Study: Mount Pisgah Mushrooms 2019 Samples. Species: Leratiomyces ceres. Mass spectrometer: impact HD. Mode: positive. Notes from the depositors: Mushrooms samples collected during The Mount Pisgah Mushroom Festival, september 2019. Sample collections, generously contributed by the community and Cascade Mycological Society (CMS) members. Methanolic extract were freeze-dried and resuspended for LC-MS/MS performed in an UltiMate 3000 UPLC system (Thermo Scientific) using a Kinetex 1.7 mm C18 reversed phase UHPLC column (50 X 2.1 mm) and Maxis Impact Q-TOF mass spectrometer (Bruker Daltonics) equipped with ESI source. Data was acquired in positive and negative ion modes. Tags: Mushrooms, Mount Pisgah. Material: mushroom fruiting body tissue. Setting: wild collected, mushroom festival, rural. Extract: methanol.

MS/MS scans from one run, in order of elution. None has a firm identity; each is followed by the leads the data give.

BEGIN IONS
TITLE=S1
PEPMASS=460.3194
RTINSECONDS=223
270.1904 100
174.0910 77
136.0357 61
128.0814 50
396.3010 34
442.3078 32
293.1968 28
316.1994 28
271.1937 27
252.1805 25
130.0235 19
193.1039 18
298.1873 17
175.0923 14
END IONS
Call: Mass differences fit H2O to 442.3078, CH2O2 + H2O to 396.3010. By mass alone: 128.0814 C5H10N3O+. No formula scored well. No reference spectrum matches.

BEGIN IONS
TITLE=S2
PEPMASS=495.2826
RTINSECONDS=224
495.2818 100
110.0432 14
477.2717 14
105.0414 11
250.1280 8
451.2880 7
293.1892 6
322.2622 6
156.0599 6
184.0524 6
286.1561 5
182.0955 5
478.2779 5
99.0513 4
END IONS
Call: Mass differences fit H2O to 477.2717. No formula scored well. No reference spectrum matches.

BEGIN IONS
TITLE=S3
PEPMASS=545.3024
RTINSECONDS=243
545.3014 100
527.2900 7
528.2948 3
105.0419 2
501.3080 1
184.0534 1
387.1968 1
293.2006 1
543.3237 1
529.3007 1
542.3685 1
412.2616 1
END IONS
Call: Mass differences fit H2O to 527.2900. Candidate ion formulas, none certain: C25H45N4O7S+ (81% of fragment height). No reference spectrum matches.

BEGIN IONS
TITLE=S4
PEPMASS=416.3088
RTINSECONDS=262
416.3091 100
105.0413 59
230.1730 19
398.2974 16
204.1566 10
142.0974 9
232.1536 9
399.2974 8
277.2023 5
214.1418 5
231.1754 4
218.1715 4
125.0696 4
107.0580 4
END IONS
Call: Mass differences fit H2O to 398.2974. By mass alone: 142.0974 C6H12N3O+. No formula scored well. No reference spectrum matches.

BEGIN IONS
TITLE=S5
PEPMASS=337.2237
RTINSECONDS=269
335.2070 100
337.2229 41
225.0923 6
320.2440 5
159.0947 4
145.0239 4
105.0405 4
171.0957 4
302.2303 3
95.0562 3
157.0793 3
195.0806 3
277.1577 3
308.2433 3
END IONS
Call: Candidate ion formulas, none certain: C17H29N4O3+ (42% of fragment height). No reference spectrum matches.

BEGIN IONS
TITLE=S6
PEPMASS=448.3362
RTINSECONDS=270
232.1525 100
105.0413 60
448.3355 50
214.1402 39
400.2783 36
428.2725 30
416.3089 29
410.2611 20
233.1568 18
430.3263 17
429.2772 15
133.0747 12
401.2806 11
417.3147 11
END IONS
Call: Mass differences fit H2O to 430.3263, CH4O to 416.3089. No formula scored well. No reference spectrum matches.

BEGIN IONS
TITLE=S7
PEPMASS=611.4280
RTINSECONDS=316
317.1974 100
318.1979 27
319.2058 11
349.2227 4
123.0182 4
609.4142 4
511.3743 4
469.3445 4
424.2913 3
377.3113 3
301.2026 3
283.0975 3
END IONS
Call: Candidate ion formulas, none certain: C33H59N2O8+ (90% of fragment height). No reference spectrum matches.

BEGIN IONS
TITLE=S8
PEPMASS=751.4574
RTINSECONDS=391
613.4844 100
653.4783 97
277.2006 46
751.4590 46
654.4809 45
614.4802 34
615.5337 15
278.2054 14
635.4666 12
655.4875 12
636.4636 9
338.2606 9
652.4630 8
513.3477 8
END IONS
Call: Mass differences fit H3PO4 to 653.4783. No formula scored well. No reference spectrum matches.

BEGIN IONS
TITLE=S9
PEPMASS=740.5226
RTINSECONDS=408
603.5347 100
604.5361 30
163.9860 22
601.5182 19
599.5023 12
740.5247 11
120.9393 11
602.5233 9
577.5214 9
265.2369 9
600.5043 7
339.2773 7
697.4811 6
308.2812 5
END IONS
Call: Best ion formula, uncertain: C41H75NO8P+.
Peak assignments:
  599.5023 C39H67O4+
  601.5182 C39H69O4+
  603.5347 C39H71O4+
  697.4811 C39H70O8P+
  740.5247 C41H75NO8P+ precursor

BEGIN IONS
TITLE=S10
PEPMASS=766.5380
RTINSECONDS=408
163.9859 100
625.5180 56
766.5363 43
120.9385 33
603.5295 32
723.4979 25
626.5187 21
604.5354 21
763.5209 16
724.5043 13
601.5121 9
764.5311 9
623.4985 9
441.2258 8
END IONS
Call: Best ion formula, uncertain: C43H77NO8P+.
Peak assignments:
  625.5180 C41H69O4+
  723.4979 C41H72O8P+
  724.5043 C41H73O8P+•
